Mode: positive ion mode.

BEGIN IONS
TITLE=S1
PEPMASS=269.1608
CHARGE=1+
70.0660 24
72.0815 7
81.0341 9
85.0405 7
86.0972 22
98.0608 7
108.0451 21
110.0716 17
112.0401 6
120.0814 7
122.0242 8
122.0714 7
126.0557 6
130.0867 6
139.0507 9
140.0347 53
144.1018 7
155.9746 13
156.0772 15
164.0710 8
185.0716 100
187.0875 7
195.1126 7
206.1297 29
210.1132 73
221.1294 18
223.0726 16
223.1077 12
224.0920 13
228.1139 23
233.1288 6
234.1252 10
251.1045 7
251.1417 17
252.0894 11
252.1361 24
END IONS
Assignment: Precursor loses NH3 to 252.1361, H2O + NH3 to 234.1252. By mass alone: 156.0772 C6H10N3O2+, 140.0347 C6H6NO3+, 139.0507 C6H7N2O2+, 130.0867 C6H12NO2+, 126.0557 C6H8NO2+, 122.0714 C6H8N3+, 120.0814 C8H10N+, 112.0401 C5H6NO2+, 110.0716 C5H8N3+, 108.0451 C6H6NO+, 98.0608 C5H8NO+, 86.0972 C5H12N+, 85.0405 C3H5N2O+, 72.0815 C4H10N+, 70.0660 C4H8N+. Commonly read as 110.0716 (histidine immonium), 86.0972 (leucine or isoleucine immonium), 70.0660 (proline immonium), though other structures fit. It comes off at 398 s.

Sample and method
Source given for the study: cereal vinegar sediment (food)
Mass spectrometer: Q Exactive HF-X
Extract: 80% methanol
Method: positive mode, HSS T3, Q Exactive HF-X
Material: cereal vinegar sediment
Title: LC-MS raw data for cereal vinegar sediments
Tags: cereal vinegar sediment, LC-MS
Repository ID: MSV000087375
